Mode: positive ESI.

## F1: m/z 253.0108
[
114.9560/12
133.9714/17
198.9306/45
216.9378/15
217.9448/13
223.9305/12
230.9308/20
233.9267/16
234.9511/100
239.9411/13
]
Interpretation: Likely inorganic or metal-containing ion. (p = 0.65). It comes off at 3.5 min.

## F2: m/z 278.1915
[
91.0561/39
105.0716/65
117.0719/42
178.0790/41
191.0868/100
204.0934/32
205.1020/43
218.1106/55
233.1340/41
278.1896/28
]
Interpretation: Neutral losses: C2H7N to 233.1340. Ion formula C20H24N+; adduct and structure open. A better scan would help confirm this. (p = 0.97). It comes off at 5.9 min.

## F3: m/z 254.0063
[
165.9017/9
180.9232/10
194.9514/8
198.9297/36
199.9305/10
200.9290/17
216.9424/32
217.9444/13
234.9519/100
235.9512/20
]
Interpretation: Likely inorganic or metal-containing ion. (p = 0.65). It comes off at 2.5 min.

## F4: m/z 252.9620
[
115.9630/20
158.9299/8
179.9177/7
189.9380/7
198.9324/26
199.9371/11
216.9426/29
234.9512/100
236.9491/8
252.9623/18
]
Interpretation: Likely inorganic or metal-containing ion. (p = 0.65). It comes off at 2.7 min.

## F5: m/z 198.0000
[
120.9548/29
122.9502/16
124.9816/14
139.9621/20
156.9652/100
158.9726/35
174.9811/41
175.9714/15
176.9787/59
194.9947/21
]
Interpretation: Likely inorganic or metal-containing ion. (p = 0.65). It comes off at 2.9 min.

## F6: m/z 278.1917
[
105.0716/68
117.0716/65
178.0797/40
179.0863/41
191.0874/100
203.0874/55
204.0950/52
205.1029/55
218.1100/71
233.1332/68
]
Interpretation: Ion formula C20H24N+; adduct and structure open. A better scan would help confirm this. (p = 0.98). It comes off at 3.3 min.

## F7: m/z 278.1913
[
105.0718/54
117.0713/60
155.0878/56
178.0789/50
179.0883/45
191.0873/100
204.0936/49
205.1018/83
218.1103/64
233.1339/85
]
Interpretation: Neutral losses: C2H7N to 233.1339. Ion formula C20H24N+; adduct and structure open. A better scan would help confirm this. It comes off at 4.9 min.

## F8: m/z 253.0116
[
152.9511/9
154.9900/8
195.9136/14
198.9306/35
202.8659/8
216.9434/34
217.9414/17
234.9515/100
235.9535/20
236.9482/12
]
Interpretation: Likely inorganic or metal-containing ion. (p = 0.65). It comes off at 3.0 min.

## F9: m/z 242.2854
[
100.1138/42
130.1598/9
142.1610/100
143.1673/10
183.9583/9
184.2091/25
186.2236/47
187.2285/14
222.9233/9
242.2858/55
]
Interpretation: Neutral losses: C4H8 to 186.2236. Tentatively Tetrabutylammonium, CCCC[N+](CCCC)(CCCC)CCCC (C16H36N, [M]+). (p = 0.58). It comes off at 4.8 min.
Chance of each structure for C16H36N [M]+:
- Tetrabutylammonium, CCCC[N+](CCCC)(CCCC)CCCC 0.58
- dibutyl-ethyl-hexylazanium, CCCCCC[N+](CC)(CCCC)CCCC 0.09
- tributyl(2-methylpropyl)azanium, CCCC[N+](CCCC)(CCCC)CC(C)C 0.05
- dibutyl-bis(2-methylpropyl)azanium, CCCC[N+](CCCC)(CC(C)C)CC(C)C 0.04
- none of these 0.24

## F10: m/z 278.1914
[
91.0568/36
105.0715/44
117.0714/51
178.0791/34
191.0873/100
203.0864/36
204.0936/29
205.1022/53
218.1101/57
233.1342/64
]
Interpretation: Neutral losses: C2H7N to 233.1342. Ion formula C20H24N+; adduct and structure open. A better scan would help confirm this. (p = 0.98). It comes off at 3.8 min.

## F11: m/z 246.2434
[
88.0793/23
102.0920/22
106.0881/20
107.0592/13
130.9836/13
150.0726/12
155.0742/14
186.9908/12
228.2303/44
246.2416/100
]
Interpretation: Low-mass fragments fit 102.0920 C5H12NO+. Formula: undetermined. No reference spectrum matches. It comes off at 4.6 min.

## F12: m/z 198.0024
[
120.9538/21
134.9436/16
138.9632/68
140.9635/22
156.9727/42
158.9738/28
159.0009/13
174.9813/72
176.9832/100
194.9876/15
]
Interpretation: Likely inorganic or metal-containing ion. (p = 0.80). It comes off at 2.9 min.

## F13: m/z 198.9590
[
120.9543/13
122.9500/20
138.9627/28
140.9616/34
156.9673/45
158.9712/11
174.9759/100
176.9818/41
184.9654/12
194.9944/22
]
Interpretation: Likely inorganic or metal-containing ion. (p = 0.65). It comes off at 3.5 min.

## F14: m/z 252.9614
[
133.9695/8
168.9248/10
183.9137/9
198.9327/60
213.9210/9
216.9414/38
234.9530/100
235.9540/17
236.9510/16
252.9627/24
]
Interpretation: Likely inorganic or metal-containing ion. (p = 0.65). It comes off at 2.4 min.

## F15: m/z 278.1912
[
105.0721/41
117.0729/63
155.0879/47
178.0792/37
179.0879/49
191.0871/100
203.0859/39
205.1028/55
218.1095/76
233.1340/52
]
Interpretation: Neutral losses: C2H7N to 233.1340. Ion formula C20H24N+; adduct and structure open. A better scan would help confirm this. It comes off at 6.5 min.

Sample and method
Instrument: maXis
Run type: blank
Method: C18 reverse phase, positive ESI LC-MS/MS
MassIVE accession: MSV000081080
